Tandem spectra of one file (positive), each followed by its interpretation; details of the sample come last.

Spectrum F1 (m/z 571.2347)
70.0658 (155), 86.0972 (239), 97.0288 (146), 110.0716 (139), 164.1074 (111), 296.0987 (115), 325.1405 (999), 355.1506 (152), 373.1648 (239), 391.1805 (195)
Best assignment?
Low-mass fragments fit 164.1074 C10H14NO+, 110.0716 C5H8N3+, 97.0288 C5H5O2+, 86.0972 C5H12N+, 70.0658 C4H8N+. No formula scored well. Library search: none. Observed at 302 s.

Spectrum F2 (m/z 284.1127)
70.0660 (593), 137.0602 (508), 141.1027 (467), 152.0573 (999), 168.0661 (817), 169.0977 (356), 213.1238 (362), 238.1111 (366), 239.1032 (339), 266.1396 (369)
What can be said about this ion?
Low-mass fragments fit 168.0661 C8H10NO3+, 141.1027 C7H13N2O+, 70.0660 C4H8N+. No formula scored well. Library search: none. Observed at 302 s.

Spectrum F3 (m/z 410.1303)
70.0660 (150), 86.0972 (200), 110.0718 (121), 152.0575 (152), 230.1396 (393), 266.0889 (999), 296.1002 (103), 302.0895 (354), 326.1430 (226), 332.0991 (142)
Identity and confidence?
Candidate ion formulas, none certain: C16H20N5O8+ (82% of fragment height). The first would be C16H19N5O8 as [M+H]+. Assuming C16H20N5O8+: fragment formulas: 296.1002 C11H14N5O5+, 152.0575 C5H6N5O+, 110.0718 C5H8N3+, 86.0972 C5H12N+, 70.0660 C4H8N+. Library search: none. Observed at 303 s.

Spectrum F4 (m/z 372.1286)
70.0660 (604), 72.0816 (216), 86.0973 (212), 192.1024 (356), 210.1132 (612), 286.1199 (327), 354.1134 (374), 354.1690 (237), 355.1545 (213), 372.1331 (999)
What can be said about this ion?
Low-mass fragments fit 86.0973 C5H12N+, 72.0816 C4H10N+, 70.0660 C4H8N+. No formula scored well. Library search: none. Observed at 303 s.

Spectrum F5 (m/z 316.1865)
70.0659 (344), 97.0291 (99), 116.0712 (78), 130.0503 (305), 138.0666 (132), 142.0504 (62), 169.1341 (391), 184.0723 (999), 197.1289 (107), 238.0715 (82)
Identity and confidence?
Low-mass fragments fit 169.1341 C9H17N2O+, 142.0504 C6H8NO3+, 138.0666 C6H8N3O+, 130.0503 C5H8NO3+, 116.0712 C5H10NO2+, 97.0291 C5H5O2+, 70.0659 C4H8N+. No formula scored well. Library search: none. Observed at 303 s.

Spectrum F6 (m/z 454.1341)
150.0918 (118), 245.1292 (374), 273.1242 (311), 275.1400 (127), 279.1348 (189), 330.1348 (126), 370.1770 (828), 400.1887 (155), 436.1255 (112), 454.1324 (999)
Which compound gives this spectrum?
Mass differences fit H2O to 436.1255. Low-mass fragments fit 150.0918 C9H12NO+. No formula scored well. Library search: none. Observed at 303 s.

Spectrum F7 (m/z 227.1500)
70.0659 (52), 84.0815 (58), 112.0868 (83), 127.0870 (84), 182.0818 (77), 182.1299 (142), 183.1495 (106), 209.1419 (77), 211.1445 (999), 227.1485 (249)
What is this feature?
Tentative composition C10H19N4O2+. Much of the strong signal is not assigned to this ion. Observed at 303 s.

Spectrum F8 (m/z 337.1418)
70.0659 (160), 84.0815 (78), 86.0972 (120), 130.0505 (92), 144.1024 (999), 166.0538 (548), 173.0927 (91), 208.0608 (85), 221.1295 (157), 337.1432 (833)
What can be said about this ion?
Low-mass fragments fit 173.0927 C7H13N2O3+, 144.1024 C7H14NO2+, 130.0505 C5H8NO3+, 86.0972 C5H12N+, 84.0815 C5H10N+, 70.0659 C4H8N+. Candidate ion formulas, none certain: C13H25N2O6S+ (82% of fragment height); C15H22N4O3P+ (89% of fragment height). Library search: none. Observed at 303 s.

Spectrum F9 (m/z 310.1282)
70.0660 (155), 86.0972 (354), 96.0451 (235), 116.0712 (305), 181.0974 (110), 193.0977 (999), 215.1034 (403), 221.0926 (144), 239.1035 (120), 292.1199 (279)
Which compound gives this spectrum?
Mass differences fit H2O to 292.1199. Low-mass fragments fit 116.0712 C5H10NO2+, 96.0451 C5H6NO+, 86.0972 C5H12N+, 70.0660 C4H8N+. No formula scored well. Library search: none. Observed at 303 s.

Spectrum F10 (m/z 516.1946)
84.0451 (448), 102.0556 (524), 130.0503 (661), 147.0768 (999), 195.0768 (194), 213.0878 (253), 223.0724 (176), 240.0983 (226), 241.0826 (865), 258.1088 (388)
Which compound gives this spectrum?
Low-mass fragments fit 147.0768 C5H11N2O3+, 130.0503 C5H8NO3+, 102.0556 C4H8NO2+, 84.0451 C4H6NO+. Candidate ion formulas, none certain: C23H31N3NaO9+ (96% of fragment height). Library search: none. Observed at 303 s.

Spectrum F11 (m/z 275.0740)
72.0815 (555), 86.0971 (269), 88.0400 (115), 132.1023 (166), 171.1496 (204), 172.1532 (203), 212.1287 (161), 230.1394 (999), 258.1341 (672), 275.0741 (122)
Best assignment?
Low-mass fragments fit 88.0400 C3H6NO2+, 72.0815 C4H10N+. No formula scored well. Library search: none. Observed at 303 s.

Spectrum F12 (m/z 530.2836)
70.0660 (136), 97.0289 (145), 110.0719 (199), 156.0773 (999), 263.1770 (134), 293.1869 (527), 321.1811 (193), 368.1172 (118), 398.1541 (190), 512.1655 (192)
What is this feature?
Low-mass fragments fit 156.0773 C6H10N3O2+, 110.0719 C5H8N3+, 97.0289 C5H5O2+, 70.0660 C4H8N+. Candidate ion formulas, none certain: C26H41N3NaO7+ (80% of fragment height). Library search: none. Observed at 303 s.

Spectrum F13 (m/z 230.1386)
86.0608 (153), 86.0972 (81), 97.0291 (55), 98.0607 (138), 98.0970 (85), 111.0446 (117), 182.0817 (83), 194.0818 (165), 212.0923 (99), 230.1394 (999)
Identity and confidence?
Ion formula C11H20NO4+; adduct and structure open. Observed at 304 s.
Fragment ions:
m/z 86.0608 C4H8NO+
m/z 86.0972 C5H12N+
m/z 97.0291 C5H5O2+
m/z 98.0607 C5H8NO+
m/z 98.0970 C6H12N+
m/z 111.0446 C6H7O2+
m/z 182.0817 C9H12NO3+
m/z 230.1394 C11H20NO4+ precursor

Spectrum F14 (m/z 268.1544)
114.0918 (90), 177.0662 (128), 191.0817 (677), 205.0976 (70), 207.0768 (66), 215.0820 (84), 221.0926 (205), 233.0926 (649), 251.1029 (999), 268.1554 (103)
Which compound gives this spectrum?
Tentative composition C14H22NO4+. This scan alone may not settle the call. Much of the strong signal is not assigned to this ion. Observed at 304 s.

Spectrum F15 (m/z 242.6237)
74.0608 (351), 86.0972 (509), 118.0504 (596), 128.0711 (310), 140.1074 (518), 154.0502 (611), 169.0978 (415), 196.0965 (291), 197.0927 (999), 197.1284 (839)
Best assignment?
No formula scored well. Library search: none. Observed at 304 s.

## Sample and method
Source given for the study: cereal vinegar sediment (food)
MS platform: Q Exactive HF-X
Method: positive mode, HSS T3, Q Exactive HF-X
Material: cereal vinegar sediment
Extract: 80% methanol
Dataset: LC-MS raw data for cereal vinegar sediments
